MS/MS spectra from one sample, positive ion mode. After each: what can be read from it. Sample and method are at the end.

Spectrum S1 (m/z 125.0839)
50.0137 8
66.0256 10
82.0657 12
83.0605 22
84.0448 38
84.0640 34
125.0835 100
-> Low-mass fragments fit 84.0448 C4H6NO+, 83.0605 C4H7N2+, 82.0657 C5H8N+. No confident formula. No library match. It comes off at 1215 s.

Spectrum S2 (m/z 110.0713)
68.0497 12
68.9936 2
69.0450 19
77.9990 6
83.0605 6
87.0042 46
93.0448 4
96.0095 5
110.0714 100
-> Ion formula probably C5H8N3+. It comes off at 1221 s.

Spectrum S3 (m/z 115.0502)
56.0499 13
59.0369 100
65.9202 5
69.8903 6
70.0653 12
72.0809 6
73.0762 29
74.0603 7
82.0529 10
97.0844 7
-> Ion formula probably C4H7N2O2+. (p = 0.62). It comes off at 1222 s.
Fragment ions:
  56.0499 = C3H6N+ (loss of CHNO2)

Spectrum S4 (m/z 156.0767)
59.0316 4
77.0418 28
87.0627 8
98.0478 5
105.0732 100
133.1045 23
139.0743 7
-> Ion formula probably C6H10N3O2+. Some main peaks are unassigned, so the spectrum may be mixed. It comes off at 1223 s.

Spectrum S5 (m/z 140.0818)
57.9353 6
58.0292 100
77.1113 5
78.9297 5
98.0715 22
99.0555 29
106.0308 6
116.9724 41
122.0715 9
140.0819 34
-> Likely formula C6H9N3O ([M+H]+, ion C6H10N3O+). (p = 0.87). It comes off at 1230 s.
Fragment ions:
  58.0292 = C2H4NO+ (loss of C4H6N2)
  98.0715 = C4H8N3+ (loss of C2H2O)
  99.0555 = C4H7N2O+ (loss of C2H3N)
  122.0715 = C6H8N3+ (loss of H2O)
  140.0819 = C6H10N3O+ precursor
Candidates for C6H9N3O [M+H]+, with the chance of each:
  2-methoxy-4,6-dimethyl-1,3,5-triazine, COc1nc(C)nc(C)n1: 15%
  something else: 85%

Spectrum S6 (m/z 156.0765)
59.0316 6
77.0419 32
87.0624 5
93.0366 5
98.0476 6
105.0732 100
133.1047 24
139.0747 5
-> Ion formula probably C6H10N3O2+. A better scan would help confirm this. Some main peaks are unassigned, so the spectrum may be mixed. It comes off at 1236 s.

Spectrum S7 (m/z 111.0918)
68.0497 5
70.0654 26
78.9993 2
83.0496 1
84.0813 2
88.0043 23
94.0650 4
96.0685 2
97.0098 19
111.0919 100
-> The ion is C6H11N2+. It comes off at 1242 s.

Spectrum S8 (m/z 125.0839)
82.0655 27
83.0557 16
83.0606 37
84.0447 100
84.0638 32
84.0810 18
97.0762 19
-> Low-mass fragments fit 97.0762 C5H9N2+, 84.0810 C5H10N+, 84.0447 C4H6NO+, 83.0606 C4H7N2+, 82.0655 C5H8N+. No confident formula. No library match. It comes off at 1243 s.

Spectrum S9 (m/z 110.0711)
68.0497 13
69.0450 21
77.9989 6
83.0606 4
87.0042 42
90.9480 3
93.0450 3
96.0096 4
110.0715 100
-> Ion formula probably C5H8N3+. It comes off at 1246 s.

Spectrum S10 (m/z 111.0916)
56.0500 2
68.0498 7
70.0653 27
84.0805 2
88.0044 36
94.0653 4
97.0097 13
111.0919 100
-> The ion is C6H11N2+. It comes off at 1251 s.

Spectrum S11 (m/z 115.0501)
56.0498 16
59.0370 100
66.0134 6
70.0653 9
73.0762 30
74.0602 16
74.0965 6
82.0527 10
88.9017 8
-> Ion formula probably C4H7N2O2+. (p = 0.62). It comes off at 1252 s.
Fragment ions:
  56.0498 = C3H6N+ (loss of CHNO2)

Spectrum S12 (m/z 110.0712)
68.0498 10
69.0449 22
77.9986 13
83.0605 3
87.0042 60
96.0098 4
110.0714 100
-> Ion formula probably C5H8N3+. It comes off at 1255 s.

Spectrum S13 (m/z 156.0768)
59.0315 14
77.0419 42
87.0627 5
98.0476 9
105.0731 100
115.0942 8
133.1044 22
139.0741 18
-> Ion formula probably C6H10N3O2+. Some main peaks are unassigned, so the spectrum may be mixed. It comes off at 1256 s.

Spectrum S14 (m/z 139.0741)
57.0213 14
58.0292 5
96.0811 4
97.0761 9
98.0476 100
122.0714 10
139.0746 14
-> Low-mass fragments fit 122.0714 C6H8N3+, 97.0761 C5H9N2+. No confident formula. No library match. It comes off at 1259 s.

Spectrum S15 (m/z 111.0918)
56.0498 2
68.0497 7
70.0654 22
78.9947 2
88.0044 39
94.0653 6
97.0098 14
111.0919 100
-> The ion is C6H11N2+. It comes off at 1259 s.

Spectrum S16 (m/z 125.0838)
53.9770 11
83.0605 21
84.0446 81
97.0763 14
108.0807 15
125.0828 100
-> Low-mass fragments fit 108.0807 C7H10N+, 97.0763 C5H9N2+, 84.0446 C4H6NO+, 83.0605 C4H7N2+. No confident formula. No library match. It comes off at 1263 s.

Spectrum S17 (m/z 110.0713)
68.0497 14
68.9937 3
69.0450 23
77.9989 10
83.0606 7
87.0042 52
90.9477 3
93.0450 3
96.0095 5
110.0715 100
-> Ion formula probably C5H8N3+. It comes off at 1264 s.

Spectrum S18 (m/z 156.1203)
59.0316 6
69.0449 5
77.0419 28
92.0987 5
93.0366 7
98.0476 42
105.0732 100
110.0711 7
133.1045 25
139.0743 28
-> No confident formula. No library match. It comes off at 1266 s.

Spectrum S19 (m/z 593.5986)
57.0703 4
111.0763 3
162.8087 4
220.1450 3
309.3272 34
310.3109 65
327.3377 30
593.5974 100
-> [M+H]+ of C38H76N2O2; a weak lead is CCCCCCCCCCCCCCCCCC(=O)NCCNC(=O)CCCCCCCCCCCCCCCCC or something close to it. Likely class: Fatty Acyls. (p = 0.64). It comes off at 1267 s.
Fragment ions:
  57.0703 = C4H9+
  309.3272 = C20H41N2+
  310.3109 = C20H40NO+
  327.3377 = C20H43N2O+
  593.5974 = C38H77N2O2+ precursor
Candidates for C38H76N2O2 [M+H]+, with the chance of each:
  CCCCCCCCCCCCCCCCCC(=O)NCCNC(=O)CCCCCCCCCCCCCCCCC: 64%
  something else: 36%

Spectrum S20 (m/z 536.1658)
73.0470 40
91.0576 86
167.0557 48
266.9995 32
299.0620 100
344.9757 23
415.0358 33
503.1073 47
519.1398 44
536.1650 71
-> Precursor loses NH3 to 519.1398. No confident formula. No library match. It comes off at 1271 s.

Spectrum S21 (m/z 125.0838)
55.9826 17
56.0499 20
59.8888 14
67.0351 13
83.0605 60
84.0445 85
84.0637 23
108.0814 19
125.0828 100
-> Low-mass fragments fit 84.0445 C4H6NO+, 83.0605 C4H7N2+, 56.0499 C3H6N+. No confident formula. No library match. It comes off at 1272 s.

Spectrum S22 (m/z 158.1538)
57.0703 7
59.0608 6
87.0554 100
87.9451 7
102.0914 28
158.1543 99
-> Likely formula C9H19NO ([M+H]+, ion C9H20NO+). It comes off at 1274 s.

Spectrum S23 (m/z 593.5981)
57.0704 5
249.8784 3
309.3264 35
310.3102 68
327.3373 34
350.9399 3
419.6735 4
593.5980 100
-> [M+H]+ of C38H76N2O2; a weak lead is CCCCCCCCCCCCCCCCCC(=O)NCCNC(=O)CCCCCCCCCCCCCCCCC or something close to it. Likely class: Fatty Acyls. (p = 0.64). It comes off at 1275 s.
Fragment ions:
  57.0704 = C4H9+
  309.3264 = C20H41N2+
  310.3102 = C20H40NO+
  327.3373 = C20H43N2O+
  593.5980 = C38H77N2O2+ precursor
Candidates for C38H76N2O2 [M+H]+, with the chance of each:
  CCCCCCCCCCCCCCCCCC(=O)NCCNC(=O)CCCCCCCCCCCCCCCCC: 64%
  something else: 36%

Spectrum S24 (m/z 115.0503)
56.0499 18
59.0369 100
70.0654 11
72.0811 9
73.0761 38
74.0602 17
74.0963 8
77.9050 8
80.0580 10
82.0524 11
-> Ion formula probably C4H7N2O2+. (p = 0.62). It comes off at 1278 s.
Fragment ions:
  56.0499 = C3H6N+ (loss of CHNO2)

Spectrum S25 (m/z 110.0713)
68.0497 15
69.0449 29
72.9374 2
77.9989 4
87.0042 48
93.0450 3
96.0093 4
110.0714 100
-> Ion formula probably C5H8N3+. It comes off at 1281 s.

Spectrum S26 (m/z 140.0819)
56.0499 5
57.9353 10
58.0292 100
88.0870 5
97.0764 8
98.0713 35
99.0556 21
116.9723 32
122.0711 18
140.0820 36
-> Likely formula C6H9N3O ([M+H]+, ion C6H10N3O+). (p = 0.88). It comes off at 1283 s.
Fragment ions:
  56.0499 = C3H6N+ (loss of C3H4N2O)
  58.0292 = C2H4NO+ (loss of C4H6N2)
  97.0764 = C5H9N2+ (loss of HNCO)
  98.0713 = C4H8N3+ (loss of C2H2O)
  99.0556 = C4H7N2O+ (loss of C2H3N)
  122.0711 = C6H8N3+ (loss of H2O)
  140.0820 = C6H10N3O+ precursor
Candidates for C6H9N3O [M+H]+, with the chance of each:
  2-methoxy-4,6-dimethyl-1,3,5-triazine, COc1nc(C)nc(C)n1: 15%
  something else: 85%

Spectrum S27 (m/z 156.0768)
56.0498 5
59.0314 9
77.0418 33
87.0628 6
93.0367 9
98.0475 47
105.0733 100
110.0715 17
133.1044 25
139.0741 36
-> Ion formula probably C6H10N3O2+. A better scan would help confirm this. Some main peaks are unassigned, so the spectrum may be mixed. It comes off at 1283 s.

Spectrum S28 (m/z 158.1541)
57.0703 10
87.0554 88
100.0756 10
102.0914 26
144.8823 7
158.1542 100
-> Likely formula C9H19NO ([M+H]+, ion C9H20NO+). It comes off at 1285 s.

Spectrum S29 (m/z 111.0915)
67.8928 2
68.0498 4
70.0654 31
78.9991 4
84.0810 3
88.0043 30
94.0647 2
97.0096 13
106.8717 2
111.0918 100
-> The ion is C6H11N2+. It comes off at 1285 s.

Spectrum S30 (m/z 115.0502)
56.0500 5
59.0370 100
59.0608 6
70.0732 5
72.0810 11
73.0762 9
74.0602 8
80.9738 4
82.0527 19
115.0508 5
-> Ion formula probably C4H7N2O2+. (p = 0.62). It comes off at 1287 s.
Fragment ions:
  56.0500 = C3H6N+ (loss of CHNO2)
  59.0608 = C2H7N2+ (loss of C2O2)
  115.0508 = C4H7N2O2+ precursor

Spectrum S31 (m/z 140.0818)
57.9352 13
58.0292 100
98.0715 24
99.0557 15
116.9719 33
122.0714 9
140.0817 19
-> Likely formula C6H9N3O ([M+H]+, ion C6H10N3O+). (p = 0.88). It comes off at 1291 s.
Fragment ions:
  58.0292 = C2H4NO+ (loss of C4H6N2)
  98.0715 = C4H8N3+ (loss of C2H2O)
  99.0557 = C4H7N2O+ (loss of C2H3N)
  122.0714 = C6H8N3+ (loss of H2O)
  140.0817 = C6H10N3O+ precursor
Candidates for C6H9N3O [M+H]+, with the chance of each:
  2-methoxy-4,6-dimethyl-1,3,5-triazine, COc1nc(C)nc(C)n1: 15%
  something else: 85%

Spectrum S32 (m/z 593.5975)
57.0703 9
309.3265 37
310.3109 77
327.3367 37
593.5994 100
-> [M+H]+ of C38H76N2O2; a weak lead is CCCCCCCCCCCCCCCCCC(=O)NCCNC(=O)CCCCCCCCCCCCCCCCC or something close to it. Likely class: Fatty Acyls. (p = 0.64). It comes off at 1292 s.
Fragment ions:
  57.0703 = C4H9+
  309.3265 = C20H41N2+
  310.3109 = C20H40NO+
  327.3367 = C20H43N2O+
  593.5994 = C38H77N2O2+ precursor
Candidates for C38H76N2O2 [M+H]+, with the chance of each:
  CCCCCCCCCCCCCCCCCC(=O)NCCNC(=O)CCCCCCCCCCCCCCCCC: 64%
  something else: 36%

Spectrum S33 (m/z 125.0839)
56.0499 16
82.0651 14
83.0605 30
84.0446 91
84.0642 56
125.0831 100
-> Low-mass fragments fit 84.0446 C4H6NO+, 83.0605 C4H7N2+, 82.0651 C5H8N+, 56.0499 C3H6N+. No confident formula. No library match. It comes off at 1293 s.

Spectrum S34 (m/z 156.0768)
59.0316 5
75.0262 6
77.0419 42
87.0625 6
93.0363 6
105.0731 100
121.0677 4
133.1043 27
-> Ion formula probably C6H10N3O2+. Some main peaks are unassigned, so the spectrum may be mixed. It comes off at 1296 s.

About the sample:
Organism: Camellia sinensis
Mass spectrometer: Thermo Q-Exactive Focus
Treatment: Fuzhuan brick tea
Material: dark tea leaves
Time: 2 years storage
Factory: Hunan Baishaxi Tea Factory Co. Ltd
Study: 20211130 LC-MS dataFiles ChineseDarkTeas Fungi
Keywords: Chinese dark teas, fungi
MassIVE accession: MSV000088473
